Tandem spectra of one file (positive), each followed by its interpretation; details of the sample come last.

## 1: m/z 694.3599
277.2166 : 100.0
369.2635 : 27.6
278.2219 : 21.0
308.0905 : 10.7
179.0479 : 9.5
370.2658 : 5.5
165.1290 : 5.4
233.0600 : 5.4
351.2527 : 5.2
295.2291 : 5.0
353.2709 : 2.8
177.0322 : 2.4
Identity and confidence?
Candidate ion formulas, none certain: C37H53NNaO10+ (100% of fragment height). Fragments with one fitting formula: 165.1290 C11H17O+. Retention time: 5.0 min.

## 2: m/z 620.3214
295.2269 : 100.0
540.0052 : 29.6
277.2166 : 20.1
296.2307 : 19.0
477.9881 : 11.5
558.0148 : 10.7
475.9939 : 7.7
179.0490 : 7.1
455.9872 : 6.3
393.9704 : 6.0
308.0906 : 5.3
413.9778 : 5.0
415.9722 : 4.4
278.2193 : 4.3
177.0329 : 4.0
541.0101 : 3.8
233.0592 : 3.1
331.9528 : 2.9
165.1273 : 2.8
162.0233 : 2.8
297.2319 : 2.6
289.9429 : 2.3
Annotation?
Tentative composition C28H50N3O10S+. This ion alone may not settle the call. Confidence 0.66. Retention time: 5.1 min.
Peak assignments: 277.2166 C18H29O2+

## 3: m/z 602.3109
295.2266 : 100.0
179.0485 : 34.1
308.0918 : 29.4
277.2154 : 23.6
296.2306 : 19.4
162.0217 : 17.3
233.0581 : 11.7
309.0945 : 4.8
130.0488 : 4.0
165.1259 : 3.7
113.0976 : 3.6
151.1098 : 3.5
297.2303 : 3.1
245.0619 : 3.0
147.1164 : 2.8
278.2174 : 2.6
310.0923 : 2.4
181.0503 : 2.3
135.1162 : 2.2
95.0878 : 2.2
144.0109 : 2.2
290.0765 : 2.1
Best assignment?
Tentative composition C28H48N3O9S+. Class: Carboxylic acids and derivatives. Confidence 0.85. Retention time: 5.1 min.
Peak assignments: 277.2154 C13H29N2O4+; 233.0581 C11H9N2O4+

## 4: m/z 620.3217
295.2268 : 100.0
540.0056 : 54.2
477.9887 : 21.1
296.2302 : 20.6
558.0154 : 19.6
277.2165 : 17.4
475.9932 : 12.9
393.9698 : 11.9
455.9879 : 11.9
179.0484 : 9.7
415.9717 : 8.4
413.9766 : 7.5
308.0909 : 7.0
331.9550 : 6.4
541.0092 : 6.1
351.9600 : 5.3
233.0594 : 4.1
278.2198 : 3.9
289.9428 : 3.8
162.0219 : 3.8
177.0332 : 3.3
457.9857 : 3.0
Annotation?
Tentative composition C28H50N3O10S+. This ion alone may not settle the call. Retention time: 5.1 min.

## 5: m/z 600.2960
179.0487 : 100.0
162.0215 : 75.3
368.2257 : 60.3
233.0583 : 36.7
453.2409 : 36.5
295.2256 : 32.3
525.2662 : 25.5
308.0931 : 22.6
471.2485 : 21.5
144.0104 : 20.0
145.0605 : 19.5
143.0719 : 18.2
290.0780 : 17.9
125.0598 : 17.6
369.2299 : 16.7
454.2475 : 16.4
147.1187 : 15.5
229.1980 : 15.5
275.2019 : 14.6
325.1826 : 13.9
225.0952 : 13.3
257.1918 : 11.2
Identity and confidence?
Mass differences fit C2H5NO2 to 525.2662. Fragments with one fitting formula: 145.0605 C5H9N2O3+, 143.0719 C7H11O3+. Retention time: 5.2 min.

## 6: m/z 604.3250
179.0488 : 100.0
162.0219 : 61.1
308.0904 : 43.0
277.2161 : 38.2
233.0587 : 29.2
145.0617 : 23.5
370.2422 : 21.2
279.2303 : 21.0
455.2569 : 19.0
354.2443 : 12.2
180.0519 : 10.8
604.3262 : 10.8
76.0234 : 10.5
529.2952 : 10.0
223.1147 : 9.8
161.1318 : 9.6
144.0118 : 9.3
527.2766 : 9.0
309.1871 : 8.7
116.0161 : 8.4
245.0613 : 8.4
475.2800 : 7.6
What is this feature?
Tentative composition C28H50N3O9S+. Confidence 0.69. Retention time: 5.3 min.
Peak assignments: 604.3262 C28H50N3O9S+ (precursor); 529.2952 C26H45N2O7S+ loss of C2H5NO2; 370.2422 C20H36NO3S+; 354.2443 C15H36N3O4S+; 308.0904 C13H14N3O6+; 279.2303 C13H31N2O4+; 233.0587 C8H13N2O4S+; 179.0488 C5H11N2O3S+; 145.0617 C5H9N2O3+; 144.0118 C5H6NO2S+; 116.0161 C4H6NOS+

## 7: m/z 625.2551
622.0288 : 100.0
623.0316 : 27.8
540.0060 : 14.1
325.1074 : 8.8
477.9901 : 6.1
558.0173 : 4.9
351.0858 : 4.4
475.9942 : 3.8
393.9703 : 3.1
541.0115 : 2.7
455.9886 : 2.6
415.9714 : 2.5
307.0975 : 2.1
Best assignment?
Tentative composition C36H37N2O8+. Some main peaks are unassigned, so the spectrum may be mixed. Retention time: 5.3 min.

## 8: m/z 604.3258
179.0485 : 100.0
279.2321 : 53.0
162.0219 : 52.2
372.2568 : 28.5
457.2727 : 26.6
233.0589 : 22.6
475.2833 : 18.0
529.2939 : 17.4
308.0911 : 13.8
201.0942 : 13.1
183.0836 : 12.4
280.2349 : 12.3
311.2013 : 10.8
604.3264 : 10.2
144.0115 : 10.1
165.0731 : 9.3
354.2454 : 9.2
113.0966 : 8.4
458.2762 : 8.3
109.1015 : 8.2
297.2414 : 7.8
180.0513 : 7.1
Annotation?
Likely formula C28H49N3O9S ([M+H]+, ion C28H50N3O9S+). Class: Carboxylic acids and derivatives. Confidence 0.84. Retention time: 5.5 min.
Peak assignments: 604.3264 C28H50N3O9S+ (precursor); 529.2939 C26H45N2O7S+ loss of C2H5NO2; 354.2454 C15H36N3O4S+; 233.0589 C8H13N2O4S+; 165.0731 C10H13S+; 144.0115 C5H6NO2S+; 113.0966 C7H13O+; 109.1015 C8H13+
Ranked candidates for C28H49N3O9S [M+H]+: CCCCCCCC(=O)CC(CCCCCCCC(=O)O)SCC(NC(=O)CCC(N)C(=O)O)C(=O)NCC(=O)O (in silico): 0.07; CCCCCCCC(CC(=O)CCCCCCCC(=O)O)SCC(NC(=O)CCC(N)C(=O)O)C(=O)NCC(=O)O (in silico): 0.04; not listed: 0.89

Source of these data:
Source given for the study: food metagenome
Acquired on: maXis
Sample metadata: method: C18 reverse phase, positive ESI, maXis Impact HD; extract: ethanol-water; material: food
Data set: GFOP - Food - Plate1-26;28
